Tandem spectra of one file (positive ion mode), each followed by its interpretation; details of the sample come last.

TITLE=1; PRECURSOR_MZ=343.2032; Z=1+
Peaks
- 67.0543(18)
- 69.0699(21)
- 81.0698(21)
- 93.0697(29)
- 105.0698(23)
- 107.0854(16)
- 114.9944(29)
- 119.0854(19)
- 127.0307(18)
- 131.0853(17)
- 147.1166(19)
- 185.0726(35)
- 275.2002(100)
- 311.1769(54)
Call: Neutral losses: CH4O to 311.1769. Small ions: 147.1166 C11H15+, 131.0853 C10H11+, 119.0854 C9H11+, 107.0854 C8H11+, 105.0698 C8H9+, 93.0697 C7H9+, 81.0698 C6H9+, 69.0699 C5H9+, 67.0543 C5H7+. Tentative formulas, best first: C18H32O4P+, score 0.10. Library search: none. Eluted at 11.8 min.

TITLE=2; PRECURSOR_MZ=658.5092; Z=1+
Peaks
- 57.0701(4)
- 59.0493(4) C3H7O+
- 71.0856(4) C5H11+
- 87.0439(8) C4H7O2+
- 89.0595(100) C4H9O2+
- 95.0854(2)
- 107.0701(3)
- 133.0858(62) C6H13O3+
- 177.1120(20) C8H17O4+
- 221.1380(3)
- 313.2726(2)
- 459.2787(13) C20H43O11+ (loss of C13H29N)
- 497.3102(3)
- 498.3110(9)
Call: Ion C33H72NO11+, likely [M+NH4]+ of C33H68O11; structure open. Likely class: Organooxygen compounds. Eluted at 11.5 min.
Candidates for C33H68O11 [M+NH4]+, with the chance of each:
0.23 C13-Alcohol-10-ethoxylate, CCCCCCCCCCCCCOCCOCCOCCOCCOCCOCCOCCOCCOCCOCCO
0.20 CCCCCCCCCCCC(C)OCCOCCOCCOCCOCCOCCOCCOCCOCCOCCO
0.05 CC(C)CCCCCCCCCCOCCOCCOCCOCCOCCOCCOCCOCCOCCOCCO
0.52 something else

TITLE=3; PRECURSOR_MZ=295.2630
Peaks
- 57.0701(52) C4H9+
- 67.0543(48) C5H7+
- 69.0699(97) C5H9+
- 81.0698(90) C6H9+
- 83.0854(84) C6H11+
- 95.0854(100) C7H11+
- 97.1010(82) C7H13+ (loss of C12H22O2)
- 109.1010(77) C8H13+ (loss of C11H22O2)
- 121.1010(40) C9H13+ (loss of C10H22O2)
- 123.1167(36) C9H15+ (loss of C10H20O2)
- 135.1167(37) C10H15+ (loss of C9H20O2)
- 147.1165(37) C11H15+ (loss of C8H20O2)
- 245.2260(73) C18H29+ (loss of CH6O2)
- 263.2366(63) C18H31O+ (loss of CH4O)
Call: Tentatively the lipid FA 18:1;O methyl ester (C19H36O3, [M+H-H2O]+). Eluted at 11.5 min.

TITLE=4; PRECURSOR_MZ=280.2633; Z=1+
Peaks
- 55.0545(30) C4H7+
- 57.0701(32) C4H9+
- 67.0543(48) C5H7+
- 69.0699(68) C5H9+
- 81.0698(94) C6H9+ (loss of C12H25NO)
- 83.0854(70) C6H11+ (loss of C12H23NO)
- 95.0853(94) C7H11+ (loss of C11H23NO)
- 97.1010(44) C7H13+ (loss of C11H21NO)
- 109.1011(67) C8H13+ (loss of C10H21NO)
- 121.1010(32) C9H13+ (loss of C9H21NO)
- 123.1166(39) C9H15+ (loss of C9H19NO)
- 245.2261(81) C18H29+ (loss of H2O + NH3)
- 263.2366(99) C18H31O+ (loss of NH3)
- 280.2629(100) C18H34NO+ (precursor)
Call: Tentatively the lipid FA 18:2 amide (C18H33NO, [M+H]+). Eluted at 11.5 min.

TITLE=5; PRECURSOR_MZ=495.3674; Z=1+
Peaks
- 55.0545(32) C4H7+
- 67.0543(28) C5H7+
- 69.0699(32) C5H9+
- 81.0698(35) C6H9+
- 83.0854(43) C6H11+
- 93.0697(17) C7H9+
- 95.0854(24) C7H11+
- 97.1011(79) C7H13+
- 107.0854(34) C8H11+
- 121.1010(20) C9H13+
- 125.0960(97) C8H13O+
- 135.0803(19) C9H11O+
- 203.1275(47) C10H19O4+
- 495.3678(100) C29H51O6+ (precursor)
Call: Ion formula probably C29H51O6+. Eluted at 11.5 min.

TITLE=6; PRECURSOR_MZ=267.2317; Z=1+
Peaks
- 69.0699(39) C5H9+ (loss of C12H22O2)
- 81.0698(46) C6H9+ (loss of C11H22O2)
- 83.0854(36) C6H11+ (loss of C11H20O2)
- 95.0854(49) C7H11+ (loss of C10H20O2)
- 97.1010(34) C7H13+ (loss of C10H18O2)
- 109.1011(32) C8H13+ (loss of C9H18O2)
- 119.0854(20) C9H11+ (loss of C8H20O2)
- 121.1009(24) C9H13+ (loss of C8H18O2)
- 123.1167(20) C9H15+ (loss of C8H16O2)
- 133.1009(29) C10H13+ (loss of C7H18O2)
- 135.1167(24) C10H15+ (loss of C7H16O2)
- 147.1167(25)
- 217.1948(100) C16H25+ (loss of CH6O2)
- 235.2052(71) C16H27O+ (loss of CH4O)
Call: The ion is C17H31O2+. Eluted at 12.0 min.

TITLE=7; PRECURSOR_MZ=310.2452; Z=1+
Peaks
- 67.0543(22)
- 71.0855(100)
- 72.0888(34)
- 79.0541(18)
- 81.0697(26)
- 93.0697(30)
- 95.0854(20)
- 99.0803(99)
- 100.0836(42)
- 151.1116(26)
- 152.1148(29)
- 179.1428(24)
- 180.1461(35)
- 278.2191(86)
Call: The ion is C19H33O3+. The selected precursor is its M+1 isotope peak. Eluted at 11.5 min.

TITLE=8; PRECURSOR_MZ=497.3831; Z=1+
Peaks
- 55.0545(20) C4H7+
- 57.0701(43) C4H9+
- 71.0855(35) C5H11+
- 81.0698(21) C6H9+
- 83.0854(30) C6H11+
- 85.1011(24) C6H13+
- 95.0854(25) C7H11+
- 97.1010(68) C7H13+
- 107.0854(26) C8H11+
- 109.1011(17) C8H13+
- 125.0960(86) C8H13O+
- 135.0803(16) C9H11O+
- 203.1276(45) C10H19O4+
- 497.3830(100) C29H53O6+ (precursor)
Call: Ion formula probably C29H53O6+. Eluted at 12.0 min.

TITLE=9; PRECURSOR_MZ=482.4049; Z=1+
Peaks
- 57.0701(11) C4H9+
- 71.0856(12) C5H11+
- 81.0701(3)
- 83.0853(4) C6H11+
- 85.1010(8) C6H13+
- 89.0596(100)
- 95.0854(3)
- 97.1012(6) C7H13+
- 125.0960(4) C8H13O+
- 133.0858(56)
- 177.1120(18)
- 195.1225(3)
- 283.1748(34) C12H27O7+ (loss of C13H29N)
- 465.3786(6) C25H53O7+ (loss of NH3)
Call: Ion C25H56NO7+, likely [M+NH4]+ of C25H52O7; structure open. Likely class: Organooxygen compounds. Eluted at 11.7 min.
Candidates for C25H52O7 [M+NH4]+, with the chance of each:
0.27 CCCCCCCCCCCCCOCCOCCOCCOCCOCCOCCO
0.08 CCCCCCCCCCCC(C)OCCOCCOCCOCCOCCOCCO (in silico)
0.65 something else

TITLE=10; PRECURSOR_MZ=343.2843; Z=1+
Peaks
- 57.0702(30) C4H9+
- 67.0543(27) C5H7+
- 69.0699(100) C5H9+
- 71.0856(27) C5H11+
- 81.0698(46) C6H9+
- 95.0854(74) C7H11+
- 111.1168(34) C8H15+
- 123.0803(47) C8H11O+
- 125.0960(28) C8H13O+
- 141.1271(29) C9H17O+
- 151.1116(23) C10H15O+ (loss of C10H24O3)
- 187.1326(26) C10H19O3+ (loss of C10H20O)
- 275.2001(51)
- 279.2316(32) C18H31O2+ (loss of C2H8O2)
Call: Ion C20H39O4+, likely [M+H]+ of C20H38O4; structure open. Eluted at 11.6 min.

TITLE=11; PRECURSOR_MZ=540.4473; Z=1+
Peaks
- 57.0701(3)
- 71.0857(3)
- 85.1010(2)
- 87.0439(3)
- 89.0595(100)
- 95.0854(2)
- 107.0703(4)
- 130.0857(1)
- 133.0858(67)
- 177.1119(20)
- 221.1387(2)
- 239.1492(3)
- 283.1759(3)
- 327.2009(33) C14H31O8+
Call: Tentatively CCCCCCCCCCCCCCOCCOCCOCCOCCOCCOCCOCCO or a related isomer (C28H58O8, [M+NH4]+). Likely class: Organooxygen compounds. Eluted at 12.0 min.
Candidates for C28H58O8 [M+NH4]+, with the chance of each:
0.61 CCCCCCCCCCCCCCOCCOCCOCCOCCOCCOCCOCCO
0.39 something else

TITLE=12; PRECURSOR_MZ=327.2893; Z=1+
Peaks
- 55.0545(30) C4H7+
- 57.0701(21) C4H9+
- 67.0543(25) C5H7+
- 69.0699(67) C5H9+
- 81.0698(53) C6H9+
- 83.0854(62) C6H11+
- 95.0854(55) C7H11+
- 97.1011(40) C7H13+
- 109.1011(39) C8H13+
- 123.1167(18) C9H15+
- 133.1010(19) C10H13+ (loss of C10H26O3)
- 137.0960(19) C9H13O+ (loss of C11H26O2)
- 245.2262(16) C18H29+ (loss of C2H10O3)
- 327.2891(100) C20H39O3+ (precursor)
Call: Ion C20H39O3+, likely [M+H]+ of C20H38O3; structure open. Likely class: Fatty Acyls. Eluted at 11.7 min.
Candidates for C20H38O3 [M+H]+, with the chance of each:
0.14 ethyl 8-(3-octyloxiran-2-yl)octanoate, CCCCCCCCC1OC1CCCCCCCC(=O)OCC
0.86 something else

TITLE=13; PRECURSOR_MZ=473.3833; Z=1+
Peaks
- 55.0545(31) C4H7+
- 57.0701(68) C4H9+
- 71.0855(57) C5H11+
- 81.0697(37) C6H9+
- 83.0853(43) C6H11+
- 85.1011(45) C6H13+
- 95.0855(43) C7H11+
- 97.1011(57) C7H13+
- 109.1012(34) C8H13+
- 125.0959(64) C8H13O+
- 217.1432(60) C11H21O4+
- 239.2365(45) C16H31O+
- 313.2732(100) C19H37O3+ (loss of C8H16O3)
- 455.3723(89) C27H51O5+ (loss of H2O)
Call: Ion formula probably C27H53O6+. Eluted at 11.4 min.

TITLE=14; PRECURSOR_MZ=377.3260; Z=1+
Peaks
- 57.0701(7) C4H9+
- 71.0855(5) C5H11+
- 85.1011(3)
- 87.0441(1)
- 89.0596(100)
- 95.0854(1)
- 107.0701(8) C4H11O3+
- 133.0858(40)
- 151.0963(7) C6H15O4+
- 177.1120(7)
- 195.1226(45) C8H19O5+ (loss of C13H26)
- 251.0468(5)
- 345.2544(1)
Call: Ion C21H45O5+, likely [M+H]+ of C21H44O5; structure open. Eluted at 11.6 min.
Candidates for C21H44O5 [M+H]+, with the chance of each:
0.44 2-[2-[2-(2-tridecoxyethoxy)ethoxy]ethoxy]ethanol, CCCCCCCCCCCCCOCCOCCOCCOCCO
0.56 something else

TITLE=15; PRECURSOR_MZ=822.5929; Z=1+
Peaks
- 57.0701(11) C4H9+
- 59.0494(9) C3H7O+
- 67.0543(10) C5H7+
- 71.0855(14) C5H11+
- 81.0698(10) C6H9+
- 95.0854(12) C7H11+
- 109.1011(19) C8H13+
- 229.1433(29) C12H21O4+
- 277.2153(10) C18H29O2+
- 313.2732(100) C19H37O3+
- 467.3726(42) C28H51O5+
- 507.4046(29)
- 589.4818(16)
- 607.4939(10)
Call: Ion C43H84NO13+, likely [M+NH4]+ of C43H80O13; structure open. Eluted at 11.7 min.

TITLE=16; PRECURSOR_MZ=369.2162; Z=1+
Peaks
- 67.0541(2)
- 69.0699(4)
- 81.0697(4)
- 83.0852(2)
- 93.0694(2)
- 95.0854(3)
- 109.1011(3)
- 125.0961(2)
- 193.0829(2)
- 193.1196(3)
- 207.0990(14) C10H16NaO3+ (loss of C9H19Cl)
- 277.2156(2)
- 333.2394(100) C19H34NaO3+ (loss of HCl)
- 369.2158(28) C19H35ClNaO3+ (precursor)
Call: Ion C19H35ClNaO3+, likely [M+Na]+ of C19H35ClO3; structure open. Eluted at 11.8 min.

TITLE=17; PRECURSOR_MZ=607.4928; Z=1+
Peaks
- 57.0701(75) C4H9+
- 67.0543(44) C5H7+
- 69.0699(56) C5H9+
- 71.0855(85) C5H11+
- 81.0698(65) C6H9+
- 83.0854(44) C6H11+
- 85.1011(39) C6H13+
- 95.0854(72) C7H11+
- 109.1011(43) C8H13+
- 277.2158(82) C18H29O2+
- 313.2733(100) C19H37O3+
- 351.2522(36) C21H35O4+
- 589.4816(38) C37H65O5+ (loss of H2O)
- 607.4927(74) C37H67O6+ (precursor)
Call: Ion formula probably C37H67O6+. Eluted at 11.8 min.

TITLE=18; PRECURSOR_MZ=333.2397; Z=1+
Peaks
- 57.0701(10) C4H9+
- 67.0543(2) C5H7+
- 71.0855(7) C5H11+
- 81.0698(2) C6H9+
- 85.1010(4) C6H13+
- 89.0596(16)
- 95.0854(2) C7H11+
- 109.1013(2) C8H13+
- 121.1011(2) C9H13+
- 127.1115(2) C8H15O+
- 133.0859(2)
- 151.0962(6)
- 265.2163(2) C17H29O2+ (loss of C2H5NaO)
- 333.2396(100) C19H34NaO3+ (precursor)
Call: Tentatively the lipid FA 18:2;O methyl ester (C19H34O3, [M+Na]+). Another ion of the same compound would help confirm this. Eluted at 11.6 min.

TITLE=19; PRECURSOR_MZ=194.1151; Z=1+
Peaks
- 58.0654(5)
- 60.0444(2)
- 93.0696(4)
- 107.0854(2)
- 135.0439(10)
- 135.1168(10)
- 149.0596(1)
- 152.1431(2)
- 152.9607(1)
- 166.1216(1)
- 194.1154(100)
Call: Ion formula probably C9H17NNaO2+. Another ion of the same compound would help confirm this. Eluted at 12.0 min.

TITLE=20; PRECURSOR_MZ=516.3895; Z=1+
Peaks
- 55.0181(17) C3H3O+
- 55.0545(17) C4H7+
- 69.0700(18) C5H9+
- 81.0699(23) C6H9+
- 83.0854(23) C6H11+
- 95.0852(20) C7H11+
- 97.1010(39) C7H13+
- 125.0960(64) C8H13O+
- 143.0162(24)
- 189.1119(61) C9H17O4+
- 227.1276(100) C12H19O4+
- 245.1383(60) C12H21O5+
- 311.2576(63) C19H35O3+
- 481.3517(99) C28H49O6+ (loss of H2O + NH3)
Call: Ion formula probably C28H54NO7+. Eluted at 11.8 min.

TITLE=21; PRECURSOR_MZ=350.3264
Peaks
- 57.0701(13) C4H9+
- 69.0698(3)
- 71.0856(13) C5H11+
- 85.1011(6) C6H13+
- 89.0596(100)
- 107.0701(7) C4H11O3+
- 133.0857(13)
- 151.0963(84) C6H15O4+ (loss of C13H29N)
- 192.0992(13)
- 210.1098(55)
- 307.1343(6)
- 309.1505(10)
- 327.1612(14)
- 333.3001(4)
Call: Tentatively 2-[2-(2-tridecoxyethoxy)ethoxy]ethanol, CCCCCCCCCCCCCOCCOCCOCCO or a related isomer (C19H40O4, [M+NH4]+). Eluted at 11.7 min.
Candidates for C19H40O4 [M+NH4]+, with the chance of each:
0.53 2-[2-(2-tridecoxyethoxy)ethoxy]ethanol, CCCCCCCCCCCCCOCCOCCOCCO
0.05 2-[2-[2-(11-methyldodecoxy)ethoxy]ethoxy]ethanol, CC(C)CCCCCCCCCCOCCOCCOCCO
0.42 something else

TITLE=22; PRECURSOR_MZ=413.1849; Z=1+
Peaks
- 57.0700(2)
- 67.0542(2)
- 69.0699(1)
- 71.0856(2)
- 81.0335(1)
- 81.0698(3)
- 83.0854(2)
- 95.0851(3)
- 109.1008(2)
- 273.0284(76) C12H11NaO4P+ (loss of C10H20)
- 301.1409(3)
- 314.0553(2)
- 324.3260(2)
- 413.1839(100) C22H31NaO4P+ (precursor)
Call: Tentatively Isodecyl diphenyl phosphate, CC(C)CCCCCCCOP(=O)(Oc1ccccc1)Oc1ccccc1 (C22H31O4P, [M+Na]+). Another ion of the same compound would help confirm this. Eluted at 11.8 min.

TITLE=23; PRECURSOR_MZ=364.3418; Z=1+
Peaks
- 57.0701(90) C4H9+
- 59.0494(30) C3H7O+
- 69.0698(9) C5H9+
- 71.0855(82) C5H11+
- 85.1011(61) C6H13+
- 87.0803(14) C5H11O+
- 89.0596(100)
- 97.1008(7) C7H13+
- 99.1168(9) C7H15+
- 103.0752(20) C5H11O2+
- 113.1323(7) C8H17+
- 133.0856(13)
- 151.0963(83) C6H15O4+
- 271.2631(8) C17H35O2+ (loss of C3H11NO2)
Call: Tentatively 2-[2-(2-tetradecoxyethoxy)ethoxy]ethanol, CCCCCCCCCCCCCCOCCOCCOCCO or a related isomer (C20H42O4, [M+NH4]+). Likely class: Organooxygen compounds. Eluted at 12.1 min.
Candidates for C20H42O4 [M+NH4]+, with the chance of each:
0.61 2-[2-(2-tetradecoxyethoxy)ethoxy]ethanol, CCCCCCCCCCCCCCOCCOCCOCCO
0.39 something else

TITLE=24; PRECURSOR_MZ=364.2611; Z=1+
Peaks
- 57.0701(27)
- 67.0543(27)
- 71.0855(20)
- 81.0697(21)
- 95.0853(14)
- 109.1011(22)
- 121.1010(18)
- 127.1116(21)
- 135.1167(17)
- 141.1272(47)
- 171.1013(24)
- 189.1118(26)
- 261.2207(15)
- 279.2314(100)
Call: Small ions: 141.1272 C9H17O+, 135.1167 C10H15+, 127.1116 C8H15O+, 121.1010 C9H13+, 109.1011 C8H13+, 95.0853 C7H11+, 81.0697 C6H9+, 71.0855 C5H11+, 67.0543 C5H7+, 57.0701 C4H9+. Tentative formulas, best first: C20H34N3O3+, score 0.38. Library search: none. Eluted at 11.8 min.

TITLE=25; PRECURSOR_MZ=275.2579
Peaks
- 57.0701(68) C4H9+
- 69.0698(3)
- 71.0855(54) C5H11+
- 81.0699(5) C6H9+ (loss of C10H26O3)
- 85.1010(34) C6H13+ (loss of C10H22O3)
- 89.0595(100)
- 93.0696(3)
- 95.0854(5) C7H11+ (loss of C9H24O3)
- 105.0695(4)
- 107.0701(71) C4H11O3+ (loss of C12H24)
- 119.0853(4)
- 121.1012(3)
- 133.1009(4)
- 147.1165(4)
Call: [M+H]+ of C16H34O3; probably 2-(2-dodecoxyethoxy)ethanol, CCCCCCCCCCCCOCCOCCO or a near isomer. Likely class: Organooxygen compounds. Eluted at 11.5 min.
Candidates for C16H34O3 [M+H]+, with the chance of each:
0.75 2-(2-dodecoxyethoxy)ethanol, CCCCCCCCCCCCOCCOCCO
0.25 something else

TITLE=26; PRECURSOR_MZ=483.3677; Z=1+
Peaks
- 55.0545(21) C4H7+
- 57.0701(46) C4H9+
- 69.0699(20) C5H9+
- 71.0855(33) C5H11+
- 81.0697(18) C6H9+
- 83.0854(97) C6H11+
- 85.1010(24) C6H13+
- 95.0853(32) C7H11+
- 109.1010(14) C8H13+
- 111.0803(60) C7H11O+
- 139.0752(28) C8H11O2+
- 157.0857(31) C8H13O3+
- 189.1118(51) C9H17O4+
- 483.3673(100) C28H51O6+ (precursor)
Call: Ion formula probably C28H51O6+. Eluted at 11.9 min.

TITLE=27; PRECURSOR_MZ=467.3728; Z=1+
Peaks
- 57.0701(36) C4H9+
- 67.0543(60) C5H7+
- 69.0700(9) C5H9+
- 71.0855(29) C5H11+
- 81.0698(21) C6H9+
- 83.0854(19) C6H11+
- 85.1010(18) C6H13+
- 95.0854(28) C7H11+
- 97.1010(7) C7H13+
- 109.1011(100) C8H13+
- 123.1167(6) C9H15+
- 173.1170(26) C9H17O3+
- 239.2368(8) C16H31O+
- 467.3728(82) C28H51O5+ (precursor)
Call: Ion formula probably C28H51O5+. Eluted at 11.8 min.

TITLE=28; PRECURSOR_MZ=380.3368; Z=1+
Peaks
- 57.0701(26) C4H9+
- 71.0855(24) C5H11+
- 73.0647(4)
- 85.1010(17) C6H13+
- 89.0595(100)
- 97.1011(3)
- 99.1167(3)
- 107.0702(8) C4H11O3+
- 133.0857(34)
- 151.0961(5) C6H15O4+
- 177.1117(7)
- 195.1224(33) C8H19O5+ (loss of C12H27N)
- 207.0785(3)
- 363.3098(25) C20H43O5+ (loss of NH3)
Call: [M+NH4]+ of C20H42O5; probably 3,6,9,12-Tetraoxatetracosan-1-ol, CCCCCCCCCCCCOCCOCCOCCOCCO or a near isomer. Eluted at 11.4 min.
Candidates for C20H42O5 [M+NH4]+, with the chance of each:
0.80 3,6,9,12-Tetraoxatetracosan-1-ol, CCCCCCCCCCCCOCCOCCOCCOCCO
0.05 2-[2-[2-[2-(5-methylundecoxy)ethoxy]ethoxy]ethoxy]ethanol, CCCCCCC(C)CCCCOCCOCCOCCOCCO
0.15 something else

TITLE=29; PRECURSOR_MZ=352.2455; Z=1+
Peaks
- 81.0184(100) CH5O4+
- 81.0698(5) C6H9+
- 86.0599(5) C4H8NO+
- 90.0548(6) C3H8NO2+
- 94.0262(23) C3H5NNaO+
- 95.0854(8) C7H11+
- 108.0416(7) C4H7NNaO+
- 150.0889(17) C7H13NNaO+
- 165.1122(13) C7H17O4+ (loss of C11H18NNa)
- 180.0989(12) C8H15NNaO2+ (loss of C10H20O2)
- 194.1149(60) C9H17NNaO2+ (loss of C9H18O2)
- 210.1098(9) C9H17NNaO3+ (loss of C9H18O)
- 278.2480(14) C18H32NO+ (loss of H3NaO3)
- 320.2570(5)
Call: Ion C18H35NNaO4+, likely [M+Na]+ of C18H35NO4; structure open. Eluted at 11.6 min.
Candidates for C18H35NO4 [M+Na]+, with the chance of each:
0.19 CCCCCCCCC1OOC(CCCCCCCC(N)=O)O1 (in silico)
0.81 something else

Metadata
Source given for the study: environmental samples
Method: laboratory 16
Extract: PPL solid-phase extraction
Material: algae extract
Title: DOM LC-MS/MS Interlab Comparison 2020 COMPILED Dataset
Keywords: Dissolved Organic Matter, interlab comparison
